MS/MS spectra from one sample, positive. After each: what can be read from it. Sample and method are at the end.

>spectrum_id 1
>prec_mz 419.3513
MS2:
(137.0600,100) C8H9O2+ / (149.0222,29) / (191.1077,27) / (177.0939,23) / (419.3489,14) C27H47O3+ precursor /
(71.0858,12) C5H11+ / (57.0693,11) C4H9+ / (164.0778,10) / (111.0803,9) C7H11O+ / (85.0995,9) /
(138.0640,7) / (138.0824,6) / (160.0553,6) / (162.0641,6) / (163.0770,6) /
(178.0949,6) / (95.0835,6) / (251.0512,6) / (109.0631,6) / (137.1290,6) /
(93.0710,5) / (167.0403,5) / (163.1123,5) C11H15O+ / (199.1106,5) C14H15O+ / (81.0723,5) /
(128.1519,5) / (173.0939,5) / (89.0589,5) / (151.0728,5) / (159.0835,5) /
(403.3568,5) / (84.9358,4) / (131.0817,4) / (139.0727,4) / (153.0865,4) /
(127.1462,4)
Composition C27H47O3+; not identified further. This scan alone may not settle the call. (p = 0.93). Retention time: 25.7 min.
Structure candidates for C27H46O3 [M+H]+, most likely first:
Cc1cc(O)cc2c1OC(C)(CCCC(C)CCCC(C)CCCC(C)CO)CC2 (6%)
4-(hexadecoxymethyl)-2-phenyl-1,3-dioxane, CCCCCCCCCCCCCCCCOCC1CCOC(c2ccccc2)O1 (4%)
not listed (90%)

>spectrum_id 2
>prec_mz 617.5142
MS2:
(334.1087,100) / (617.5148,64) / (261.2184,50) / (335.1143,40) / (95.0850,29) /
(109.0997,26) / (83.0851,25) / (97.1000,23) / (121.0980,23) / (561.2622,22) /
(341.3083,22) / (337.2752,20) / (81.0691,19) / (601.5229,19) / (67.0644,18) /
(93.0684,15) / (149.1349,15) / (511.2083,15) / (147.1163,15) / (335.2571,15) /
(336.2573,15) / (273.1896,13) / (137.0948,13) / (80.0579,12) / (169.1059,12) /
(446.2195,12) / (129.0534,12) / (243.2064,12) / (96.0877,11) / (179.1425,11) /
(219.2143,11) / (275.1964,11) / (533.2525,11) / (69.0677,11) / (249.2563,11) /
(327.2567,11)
Composition C39H69O5+; not identified further. This scan alone may not settle the call. Much of the strong signal is not assigned to this ion. Retention time: 25.7 min.

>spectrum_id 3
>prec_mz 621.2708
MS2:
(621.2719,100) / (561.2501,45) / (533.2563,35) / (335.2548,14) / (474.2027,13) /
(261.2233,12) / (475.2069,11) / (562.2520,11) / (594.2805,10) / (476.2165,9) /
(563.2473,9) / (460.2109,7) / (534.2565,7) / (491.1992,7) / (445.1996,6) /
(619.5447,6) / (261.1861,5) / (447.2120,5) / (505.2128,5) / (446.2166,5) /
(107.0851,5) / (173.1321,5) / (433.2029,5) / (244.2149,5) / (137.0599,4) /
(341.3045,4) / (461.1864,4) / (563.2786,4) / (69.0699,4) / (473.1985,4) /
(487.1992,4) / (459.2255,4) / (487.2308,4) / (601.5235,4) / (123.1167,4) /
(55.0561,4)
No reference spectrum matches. No confident formula. Losses from the precursor: C2H4O2 to 561.2501. By mass alone: 173.1321 C13H17+, 137.0599 C8H9O2+, 123.1167 C9H15+, 107.0851 C8H11+, 69.0699 C5H9+. Retention time: 25.6 min.

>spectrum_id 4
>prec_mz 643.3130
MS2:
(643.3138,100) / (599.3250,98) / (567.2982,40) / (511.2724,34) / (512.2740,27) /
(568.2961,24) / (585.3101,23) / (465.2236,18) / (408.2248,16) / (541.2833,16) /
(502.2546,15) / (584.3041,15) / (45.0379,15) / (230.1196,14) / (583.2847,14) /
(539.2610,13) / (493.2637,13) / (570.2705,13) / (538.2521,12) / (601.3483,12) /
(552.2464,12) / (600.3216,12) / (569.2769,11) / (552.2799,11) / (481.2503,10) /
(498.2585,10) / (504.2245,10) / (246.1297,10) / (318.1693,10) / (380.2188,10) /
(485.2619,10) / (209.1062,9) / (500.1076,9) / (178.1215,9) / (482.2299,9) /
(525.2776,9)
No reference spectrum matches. No confident formula. Losses from the precursor: CO2 to 599.3250, C5H8O4 to 511.2724. Retention time: 25.6 min.

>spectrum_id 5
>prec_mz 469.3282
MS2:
(469.3294,100) C28H46NaO4+ precursor / (187.0365,95) C9H8NaO3+ / (188.0404,8)
Best ion formula, uncertain: C28H46NaO4+. Another ion of the same compound would help confirm this. (p = 0.84). Retention time: 25.7 min.

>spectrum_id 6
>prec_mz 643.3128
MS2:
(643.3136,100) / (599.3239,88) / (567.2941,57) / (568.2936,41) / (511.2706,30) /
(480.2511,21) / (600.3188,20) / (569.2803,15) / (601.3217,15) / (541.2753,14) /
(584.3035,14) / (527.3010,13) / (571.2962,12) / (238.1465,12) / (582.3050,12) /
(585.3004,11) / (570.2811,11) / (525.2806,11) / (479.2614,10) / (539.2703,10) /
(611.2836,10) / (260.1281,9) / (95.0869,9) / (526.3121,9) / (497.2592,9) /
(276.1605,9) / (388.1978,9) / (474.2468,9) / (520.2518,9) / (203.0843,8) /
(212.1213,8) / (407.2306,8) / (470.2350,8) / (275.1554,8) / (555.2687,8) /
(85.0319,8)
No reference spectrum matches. No confident formula. Losses from the precursor: CO2 to 599.3239, C5H8O4 to 511.2706. Retention time: 25.6 min.

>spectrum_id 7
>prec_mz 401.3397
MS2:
(163.0758,100) C10H11O2+ / (191.1062,75) C12H15O2+ / (137.0610,41) / (177.0913,35) C11H13O2+ / (192.1091,17) /
(164.0759,15) / (149.0987,13) / (401.3430,12) C27H45O2+ precursor / (45.0331,12) C2H5O+ / (45.9164,11) /
(163.1127,10) / (155.0633,8) / (85.1096,8) / (83.0115,7) / (161.0599,7) C10H9O2+ /
(185.0850,7) / (57.0716,7) / (72.0959,6) / (97.0298,6) / (197.2270,6) C14H29+ /
(121.0625,6) / (137.0850,6) / (149.0255,6) / (107.0482,6) C7H7O+ / (201.9523,6) /
(177.1299,6) / (115.0568,6) / (83.0850,5) C6H11+ / (107.0833,5) / (75.0279,5) /
(120.0515,5) / (121.1010,5) C9H13+ / (148.1182,5) / (145.1143,4) / (136.0835,4)
Best ion formula, uncertain: C27H45O2+. This scan alone may not settle the call. (p = 0.84). Retention time: 25.7 min.
Structure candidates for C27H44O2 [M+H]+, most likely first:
CC(C)=CCCC(C)CCCC(C)CCCC1(C)CCc2cc(O)cc(C)c2O1 (6%)
CC(=CCCC(C)CCCC1(C)CCc2cc(O)cc(C)c2O1)CCCC(C)C (5%)
not listed (89%)

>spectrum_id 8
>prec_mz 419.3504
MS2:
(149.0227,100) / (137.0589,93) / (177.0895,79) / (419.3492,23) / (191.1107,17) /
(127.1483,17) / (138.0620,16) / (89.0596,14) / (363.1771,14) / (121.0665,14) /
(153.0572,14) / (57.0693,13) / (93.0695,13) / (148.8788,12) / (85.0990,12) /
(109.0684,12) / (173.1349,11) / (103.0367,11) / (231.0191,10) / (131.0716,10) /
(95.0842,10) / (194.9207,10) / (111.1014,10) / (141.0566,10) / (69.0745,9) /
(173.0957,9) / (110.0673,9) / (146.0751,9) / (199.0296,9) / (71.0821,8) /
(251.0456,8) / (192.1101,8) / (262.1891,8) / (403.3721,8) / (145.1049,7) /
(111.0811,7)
Composition C27H47O3+; not identified further. Retention time: 25.7 min.

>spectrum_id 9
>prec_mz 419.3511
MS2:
(137.0594,100) C8H9O2+ / (177.0904,78) C11H13O2+ / (149.0226,37) / (191.1066,27) C12H15O2+ / (138.0619,17) /
(57.0696,14) C4H9+ / (163.0749,12) C10H11O2+ / (83.0866,10) / (178.0944,9) / (81.0697,7) C6H9+ /
(95.0836,6) / (150.0276,6) / (71.0855,6) C5H11+ / (85.1015,6) C6H13+ / (121.0645,5) C8H9O+ /
(139.0709,5) / (401.3326,5) / (70.0374,5) / (89.0367,5) / (162.0679,5) /
(167.1057,5) C10H15O2+ / (165.0468,5) / (127.1435,4) / (149.1021,4) / (205.1218,4) C13H17O2+ /
(55.0535,4) C4H7+ / (167.0380,4)
Ion C27H47O3+, likely [M+H]+ of C27H46O3; structure open. Likely class: Prenol lipids. (p = 0.89). Retention time: 25.7 min.
Structure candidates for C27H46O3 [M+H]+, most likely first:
Cc1cc(O)cc2c1OC(C)(CCCC(C)CCCC(C)CCCC(C)CO)CC2 (49%)
not listed (51%)

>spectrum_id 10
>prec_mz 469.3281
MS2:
(187.0359,100) C9H8NaO3+ / (469.3279,81) C28H46NaO4+ precursor / (188.0387,7)
Best ion formula, uncertain: C28H46NaO4+. Another ion of the same compound would help confirm this. (p = 0.88). Retention time: 25.7 min.

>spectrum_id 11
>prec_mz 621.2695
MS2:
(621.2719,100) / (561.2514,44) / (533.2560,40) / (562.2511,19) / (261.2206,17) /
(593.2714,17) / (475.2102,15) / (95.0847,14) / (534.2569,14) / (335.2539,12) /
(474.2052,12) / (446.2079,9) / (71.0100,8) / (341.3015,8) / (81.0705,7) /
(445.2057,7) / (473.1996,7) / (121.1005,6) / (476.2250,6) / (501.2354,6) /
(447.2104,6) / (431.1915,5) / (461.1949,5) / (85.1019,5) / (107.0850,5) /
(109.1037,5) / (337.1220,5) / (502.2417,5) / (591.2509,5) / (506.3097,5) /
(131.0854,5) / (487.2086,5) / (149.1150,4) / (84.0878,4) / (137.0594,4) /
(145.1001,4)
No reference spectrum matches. No confident formula. Losses from the precursor: C2H4O2 to 561.2514. By mass alone: 131.0854 C10H11+, 121.1005 C9H13+, 107.0850 C8H11+, 95.0847 C7H11+, 81.0705 C6H9+. Retention time: 25.7 min.

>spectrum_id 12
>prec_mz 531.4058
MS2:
(105.0003,100) C3H5O2S+ / (177.0550,47) / (85.1016,36) C6H13+ / (71.0852,34) C5H11+ / (531.4083,31) C30H59O5S+ precursor /
(73.0288,29) C3H5O2+ / (57.0698,27) C4H9+ / (345.2073,19) C18H33O4S+ / (97.1006,17) C7H13+ / (123.0128,15) /
(273.1861,15) / (106.0024,15) / (291.1989,15) C15H31O3S+ / (346.2099,13) / (125.1321,10) C9H17+ /
(146.0300,8) / (117.0315,8) / (169.1910,6) / (45.0357,6) / (292.2020,6) /
(67.0151,5) / (82.0662,5) / (107.0782,5) / (386.3101,5) / (71.0997,4) /
(122.9976,4) / (55.0306,4) / (83.0855,4) C6H11+ / (103.9854,4)
[M+H]+ of C30H58O5S; probably CCCCCCCCCCCCOC(=O)CCSCCC(=O)OCCCCCCC(O)CCCCC or a near isomer. Likely class: Carboxylic acids and derivatives. (p = 0.75). Retention time: 25.7 min.
Structure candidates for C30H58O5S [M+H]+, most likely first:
Didodecyl 3,3'-sulphinylbispropionate, CCCCCCCCCCCCOC(=O)CC[S+]([O-])CCC(=O)OCCCCCCCCCCCC (19%)
CCCCCCCCCCCCOC(=O)CCSCCC(=O)OCCCCCCC(O)CCCCC (14%)
not listed (67%)

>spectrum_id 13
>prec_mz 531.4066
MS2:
(105.0008,100) C3H5O2S+ / (177.0546,59) / (71.0852,35) C5H11+ / (57.0705,32) C4H9+ / (73.0284,29) C3H5O2+ /
(55.0179,27) C3H3O+ / (85.1008,24) C6H13+ / (123.0115,24) C3H7O3S+ / (531.4089,24) C30H59O5S+ precursor / (113.1324,23) C8H17+ /
(99.1161,19) C7H15+ / (345.2048,16) / (77.0057,14) C2H5OS+ / (169.1942,12) C12H25+ / (111.1149,11) /
(291.2034,11) / (97.0990,9) / (125.1342,6) / (86.9890,5) C3H3OS+ / (145.0311,5) C6H9O2S+ /
(70.0795,5) / (83.0869,4)
[M+H]+ of C30H58O5S; probably CCCCCCCCCCCCOC(=O)CCSCCC(=O)OCCCCCCC(O)CCCCC or a near isomer. Likely class: Carboxylic acids and derivatives. (p = 0.81). Retention time: 25.7 min.
Structure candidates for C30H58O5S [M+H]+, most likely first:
Didodecyl 3,3'-sulphinylbispropionate, CCCCCCCCCCCCOC(=O)CC[S+]([O-])CCC(=O)OCCCCCCCCCCCC (30%)
CCCCCCCCCCCCOC(=O)CCSCCC(=O)OCCCCCCC(O)CCCCC (5%)
CCCCCCCCCCCCOC(=O)CCSCC(O)C(=O)OCCCCCCCCCCCC (4%)
CC(C)CCCCCCCCCOC(=O)CC[S+]([O-])CCC(=O)OCCCCCCCCCC(C)C (in silico) (3%)
CCCCCCCCCCCCOC(=O)CCSCCC(=O)OCCCCCCCCCCCCO (in silico) (3%)
not listed (55%)

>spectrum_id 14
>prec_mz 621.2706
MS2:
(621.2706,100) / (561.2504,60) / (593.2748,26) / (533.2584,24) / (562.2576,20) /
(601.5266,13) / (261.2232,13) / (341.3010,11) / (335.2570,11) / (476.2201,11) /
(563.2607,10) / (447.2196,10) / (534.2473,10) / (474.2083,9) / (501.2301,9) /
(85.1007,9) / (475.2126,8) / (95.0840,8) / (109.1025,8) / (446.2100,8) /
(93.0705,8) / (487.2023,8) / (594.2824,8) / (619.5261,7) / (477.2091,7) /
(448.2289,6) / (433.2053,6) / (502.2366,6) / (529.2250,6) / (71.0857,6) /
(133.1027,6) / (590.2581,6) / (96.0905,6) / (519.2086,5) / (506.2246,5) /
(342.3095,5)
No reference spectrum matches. No confident formula. Losses from the precursor: C2H4O2 to 561.2504, C6H10O4 to 475.2126. By mass alone: 93.0705 C7H9+, 85.1007 C6H13+, 71.0857 C5H11+. Retention time: 25.7 min.

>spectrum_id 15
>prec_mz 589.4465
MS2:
(137.0601,100) C8H9O2+ / (533.2545,53) / (589.4460,49) C36H61O6+ precursor / (277.1800,43) C17H25O3+ / (95.0849,33) C7H11+ /
(335.2573,27) C21H35O3+ / (81.0695,26) C6H9+ / (261.2207,22) C18H29O+ / (111.0448,18) C6H7O2+ / (109.1018,18) C8H13+ /
(147.1150,18) / (71.0851,12) C5H11+ / (97.1012,11) C7H13+ / (55.0537,11) C4H7+ / (57.0697,10) C4H9+ /
(278.1809,10) / (314.2717,9) / (135.1179,9) / (173.1348,8) / (121.1033,8) /
(243.2096,8) C18H27+ / (313.2719,8) C19H37O3+ / (138.0754,8) / (69.0605,7) / (101.0370,7) /
(133.0996,7) / (79.0573,7) / (161.0973,7) / (203.1767,7) / (573.4874,7) /
(371.9743,7) / (117.0682,6) / (179.1050,6) / (249.1928,6) / (149.1459,6) /
(213.1668,6)
Best ion formula, uncertain: C36H61O6+. This scan alone may not settle the call. (p = 0.77). Retention time: 25.8 min.

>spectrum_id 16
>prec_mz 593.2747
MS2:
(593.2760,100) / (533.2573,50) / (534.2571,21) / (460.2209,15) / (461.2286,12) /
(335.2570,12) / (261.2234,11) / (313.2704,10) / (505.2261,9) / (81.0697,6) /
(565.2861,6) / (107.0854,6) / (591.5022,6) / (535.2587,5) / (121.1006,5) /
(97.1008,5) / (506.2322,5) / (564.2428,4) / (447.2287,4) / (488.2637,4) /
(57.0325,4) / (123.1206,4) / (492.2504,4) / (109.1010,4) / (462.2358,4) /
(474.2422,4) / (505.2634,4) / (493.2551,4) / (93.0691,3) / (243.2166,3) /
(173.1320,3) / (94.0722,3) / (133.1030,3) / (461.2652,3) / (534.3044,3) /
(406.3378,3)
Best ion formula, uncertain: C35H37N4O5+. Retention time: 25.7 min.

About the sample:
Organism or sample type: Nepenthes x ventrata
Acquired on: Bruker Daltonics maXis series
Preparation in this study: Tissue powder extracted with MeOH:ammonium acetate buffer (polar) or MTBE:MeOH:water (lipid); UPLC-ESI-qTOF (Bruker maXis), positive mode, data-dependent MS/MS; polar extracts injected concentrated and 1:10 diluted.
Method: concentrated injection, positive mode
Treatment: untreated (no prey)
Material: leaf blade
Time: 72 h
Extract: polar (methanol buffer)
Title: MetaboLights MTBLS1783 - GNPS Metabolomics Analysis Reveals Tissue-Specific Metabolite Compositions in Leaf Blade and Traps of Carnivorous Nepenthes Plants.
Keywords: GNPS Metabolomics MetaboLights
